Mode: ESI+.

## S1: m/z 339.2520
(119.0847,41) <C9H11+>,
(121.1000,40) <C9H13+>,
(133.0999,42) <C10H13+>,
(135.1149,36) <C10H15+>,
(147.1149,69) <C11H15+>,
(161.1318,32) <C12H17+>,
(175.1462,100) <C13H19+>,
(221.1525,55) <C14H21O2+>,
(255.2091,65) <C19H27+ (CH8O4 lost)>,
(301.2151,39)
C20H35O4+; most likely C20H34O4 as [M+H]+. No structure assigned. Retention time: 5.0 min.

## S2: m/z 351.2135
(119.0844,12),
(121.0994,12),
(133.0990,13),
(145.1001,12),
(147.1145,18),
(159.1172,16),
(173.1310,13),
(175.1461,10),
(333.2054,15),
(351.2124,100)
No formula scored well. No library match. Retention time: 5.0 min.

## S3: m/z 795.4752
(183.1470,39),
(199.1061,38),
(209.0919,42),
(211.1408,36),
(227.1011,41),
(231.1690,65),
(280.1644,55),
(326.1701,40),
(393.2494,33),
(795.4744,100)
No formula scored well. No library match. Retention time: 4.9 min.

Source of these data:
Mass spectrometer: maXis
Method: C18 reverse phase UHPLC, maXis Impact HD, ESI positive, LC-MS/MS
Run type: blank
Data set: GFOP - Food - Italy - Italy plate1
Accession: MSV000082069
